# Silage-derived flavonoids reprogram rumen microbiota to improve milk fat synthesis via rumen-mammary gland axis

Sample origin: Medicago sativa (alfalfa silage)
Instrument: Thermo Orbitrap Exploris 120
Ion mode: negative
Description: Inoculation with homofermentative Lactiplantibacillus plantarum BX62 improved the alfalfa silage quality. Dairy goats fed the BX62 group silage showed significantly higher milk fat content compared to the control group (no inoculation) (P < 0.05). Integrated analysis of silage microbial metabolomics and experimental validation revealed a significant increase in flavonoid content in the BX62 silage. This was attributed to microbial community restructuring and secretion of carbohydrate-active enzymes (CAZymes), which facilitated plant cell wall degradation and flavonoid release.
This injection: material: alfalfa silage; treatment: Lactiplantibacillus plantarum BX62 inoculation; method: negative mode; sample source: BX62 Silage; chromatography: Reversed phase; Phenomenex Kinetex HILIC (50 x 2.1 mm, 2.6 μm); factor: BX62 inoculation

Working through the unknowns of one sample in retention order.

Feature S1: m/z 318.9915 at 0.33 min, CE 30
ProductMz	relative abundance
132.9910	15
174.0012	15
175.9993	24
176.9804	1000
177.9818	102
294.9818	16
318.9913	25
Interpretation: Likely inorganic or metal-containing ion.

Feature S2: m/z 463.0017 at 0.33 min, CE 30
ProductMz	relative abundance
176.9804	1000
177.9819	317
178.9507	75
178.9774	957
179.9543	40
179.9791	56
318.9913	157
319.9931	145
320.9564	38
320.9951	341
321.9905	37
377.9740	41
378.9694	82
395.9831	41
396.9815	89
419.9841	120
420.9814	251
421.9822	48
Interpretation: Likely inorganic or metal-containing ion.

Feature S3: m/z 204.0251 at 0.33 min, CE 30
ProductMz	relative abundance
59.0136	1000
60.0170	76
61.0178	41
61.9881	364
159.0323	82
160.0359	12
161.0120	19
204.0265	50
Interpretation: Unassigned. The spectrum may be mixed.

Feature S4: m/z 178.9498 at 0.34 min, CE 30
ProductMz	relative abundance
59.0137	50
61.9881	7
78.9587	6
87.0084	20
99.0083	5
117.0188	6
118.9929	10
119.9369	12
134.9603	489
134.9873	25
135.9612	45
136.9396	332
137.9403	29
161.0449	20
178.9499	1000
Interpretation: Likely inorganic or metal-containing ion.

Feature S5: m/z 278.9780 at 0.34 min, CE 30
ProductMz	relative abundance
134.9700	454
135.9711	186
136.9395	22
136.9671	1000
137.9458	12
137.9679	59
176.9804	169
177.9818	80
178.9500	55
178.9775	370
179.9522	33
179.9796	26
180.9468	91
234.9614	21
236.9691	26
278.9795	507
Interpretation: Likely inorganic or metal-containing ion.

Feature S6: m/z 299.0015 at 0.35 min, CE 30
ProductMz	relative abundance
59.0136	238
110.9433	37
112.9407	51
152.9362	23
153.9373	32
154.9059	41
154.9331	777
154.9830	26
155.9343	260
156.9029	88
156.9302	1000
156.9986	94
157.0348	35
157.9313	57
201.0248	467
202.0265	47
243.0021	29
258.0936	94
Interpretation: Precursor loses H3PO4 to 201.0248. By mass alone: 59.0136 C2H3O2-.

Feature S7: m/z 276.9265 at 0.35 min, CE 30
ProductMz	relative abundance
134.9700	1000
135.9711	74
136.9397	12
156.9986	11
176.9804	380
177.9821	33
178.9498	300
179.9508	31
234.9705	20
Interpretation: Likely inorganic or metal-containing ion. The spectrum may be mixed.

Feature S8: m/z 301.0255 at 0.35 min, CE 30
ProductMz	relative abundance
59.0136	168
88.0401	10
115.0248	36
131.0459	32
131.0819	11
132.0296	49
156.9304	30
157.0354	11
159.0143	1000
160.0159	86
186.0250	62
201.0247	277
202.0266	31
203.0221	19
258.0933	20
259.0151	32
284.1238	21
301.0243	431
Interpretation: By mass alone: 59.0136 C2H3O2-.

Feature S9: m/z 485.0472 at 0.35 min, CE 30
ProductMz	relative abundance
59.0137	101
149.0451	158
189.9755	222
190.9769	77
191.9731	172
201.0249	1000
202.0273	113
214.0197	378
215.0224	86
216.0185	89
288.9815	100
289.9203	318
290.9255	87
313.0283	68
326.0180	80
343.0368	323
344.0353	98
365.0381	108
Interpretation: By mass alone: 149.0451 C5H9O5-, 59.0137 C2H3O2-.

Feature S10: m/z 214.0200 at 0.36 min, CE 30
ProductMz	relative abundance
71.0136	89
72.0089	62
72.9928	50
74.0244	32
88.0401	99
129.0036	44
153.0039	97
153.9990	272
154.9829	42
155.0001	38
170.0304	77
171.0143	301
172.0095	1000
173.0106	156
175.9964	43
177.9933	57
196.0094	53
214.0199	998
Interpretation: Precursor loses C2H2O to 172.0095, HNCO to 171.0143, C2H4O2 to 153.9990.

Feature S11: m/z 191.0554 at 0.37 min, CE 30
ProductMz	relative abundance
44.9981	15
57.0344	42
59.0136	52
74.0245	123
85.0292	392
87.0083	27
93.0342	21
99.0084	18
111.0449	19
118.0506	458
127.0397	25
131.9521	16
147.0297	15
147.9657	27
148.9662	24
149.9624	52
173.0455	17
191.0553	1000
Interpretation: Ion formula C7H11O6-; adduct and structure open.

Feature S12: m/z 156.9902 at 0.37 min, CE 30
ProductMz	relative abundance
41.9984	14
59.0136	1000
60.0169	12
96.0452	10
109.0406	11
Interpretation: Precursor loses H3PO4 to 59.0136. By mass alone: 59.0136 C2H3O2-.

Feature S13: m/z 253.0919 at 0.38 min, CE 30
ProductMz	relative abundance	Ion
59.0136	1000	C2H3O2- (C7H14O6 lost)
60.0169	49
73.0294	19
74.0245	33
85.0291	19
87.0084	14
96.9598	54
101.0240	35
102.0558	67
114.0556	187
118.0509	17
128.0350	19
141.0188	12
161.0451	88	C6H9O5- (C3H8O3 lost)
162.0484	16
179.0550	13
193.0710	177	C7H13O6- (C2H4O2 lost)
194.0746	46
Interpretation: Likely formula C7H14O6 ([M+CH3COO]-, ion C9H17O8-).
Possible structures for C7H14O6 [M+CH3COO]- (probability): Quebrachitol, COC1C(O)C(O)C(O)C(O)C1O (41%); Methyl beta-galactoside, COC1OC(CO)C(O)C(O)C1O (6%); 6-O-Methyl-galactopyranose, COCC1OC(O)C(O)C(O)C1O (5%); none of these (48%)

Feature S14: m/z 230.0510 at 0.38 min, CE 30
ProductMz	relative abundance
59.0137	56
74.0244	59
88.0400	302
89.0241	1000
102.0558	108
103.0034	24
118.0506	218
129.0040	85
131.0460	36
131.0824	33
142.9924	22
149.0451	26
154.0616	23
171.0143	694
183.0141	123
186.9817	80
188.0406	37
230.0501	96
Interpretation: By mass alone: 59.0137 C2H3O2-.

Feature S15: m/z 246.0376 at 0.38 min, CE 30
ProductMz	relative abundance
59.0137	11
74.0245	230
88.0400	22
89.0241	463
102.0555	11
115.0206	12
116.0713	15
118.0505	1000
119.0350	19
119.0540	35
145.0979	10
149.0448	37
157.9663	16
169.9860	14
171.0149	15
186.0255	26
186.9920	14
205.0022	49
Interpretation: Tentative formulas, best first: C5H13NO8P- (70% of fragment height). Assuming C5H13NO8P-: main product ions: 118.0505 C4H8NO3-, 89.0241 C3H5O3-, 74.0245 C2H4NO2-.
